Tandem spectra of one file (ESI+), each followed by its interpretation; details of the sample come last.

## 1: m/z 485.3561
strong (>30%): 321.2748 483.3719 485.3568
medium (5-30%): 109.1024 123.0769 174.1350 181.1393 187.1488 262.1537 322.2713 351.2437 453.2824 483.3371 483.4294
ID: Formula: undetermined. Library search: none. RT 11.7 min.

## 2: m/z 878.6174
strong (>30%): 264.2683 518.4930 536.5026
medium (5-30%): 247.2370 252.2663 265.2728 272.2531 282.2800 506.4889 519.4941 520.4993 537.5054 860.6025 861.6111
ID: Tentatively the lipid Hex2Cer 34:1;O3 (C46H87NO14, [M+H]+). (p = 0.86). RT 13.6 min.
Peak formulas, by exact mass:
m/z 252.2663 C17H34N+
m/z 264.2683 C18H34N+
m/z 506.4889 C33H64NO2+
m/z 518.4930 C34H64NO2+
m/z 536.5026 C34H66NO3+
m/z 860.6025 C46H86NO13+ (H2O lost)

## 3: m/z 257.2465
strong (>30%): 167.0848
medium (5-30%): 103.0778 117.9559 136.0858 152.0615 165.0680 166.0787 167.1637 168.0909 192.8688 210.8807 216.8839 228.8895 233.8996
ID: Best ion formula, uncertain: C16H33O2+. Some main peaks are unassigned, so the spectrum may be mixed. RT 12.9 min.

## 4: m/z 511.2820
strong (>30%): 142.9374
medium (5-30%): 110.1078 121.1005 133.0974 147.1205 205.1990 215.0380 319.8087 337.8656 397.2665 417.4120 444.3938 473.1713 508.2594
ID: By mass alone: 121.1005 C9H13+. Formula: undetermined. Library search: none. RT 14.4 min.

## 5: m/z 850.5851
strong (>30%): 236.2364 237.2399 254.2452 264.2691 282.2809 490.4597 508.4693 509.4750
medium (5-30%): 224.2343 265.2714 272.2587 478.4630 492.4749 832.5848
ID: Tentatively the lipid Hex2Cer 32:1;O3 (C44H83NO14, [M+H]+). (p = 0.81). RT 12.8 min.
Peak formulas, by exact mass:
m/z 236.2364 C16H30N+
m/z 254.2452 C16H32NO+
m/z 264.2691 C18H34N+
m/z 272.2587 C16H34NO2+
m/z 490.4597 C32H60NO2+
m/z 492.4749 C32H62NO2+
m/z 508.4693 C32H62NO3+

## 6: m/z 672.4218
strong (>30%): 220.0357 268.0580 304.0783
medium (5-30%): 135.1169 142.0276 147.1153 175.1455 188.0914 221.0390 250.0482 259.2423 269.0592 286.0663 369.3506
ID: Best ion formula, uncertain: C35H63NO9P+. (p = 0.66). RT 10.4 min.
Peak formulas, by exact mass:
m/z 135.1169 C10H15+
m/z 147.1153 C11H15+
m/z 188.0914 C8H14NO4+
m/z 220.0357 C7H11NO5P+
m/z 250.0482 C15H8NO3+
m/z 259.2423 C19H31+
m/z 286.0663 C8H17NO8P+
m/z 369.3506 C27H45+

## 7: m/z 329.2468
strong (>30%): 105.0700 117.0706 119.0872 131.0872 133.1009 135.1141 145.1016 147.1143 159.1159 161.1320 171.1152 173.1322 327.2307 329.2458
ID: The ion is C22H33O2+. A better scan would help confirm this. RT 11.6 min.

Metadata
The study covers: Homo sapiens, Rattus norvegicus
Instrument: maXis
Preparation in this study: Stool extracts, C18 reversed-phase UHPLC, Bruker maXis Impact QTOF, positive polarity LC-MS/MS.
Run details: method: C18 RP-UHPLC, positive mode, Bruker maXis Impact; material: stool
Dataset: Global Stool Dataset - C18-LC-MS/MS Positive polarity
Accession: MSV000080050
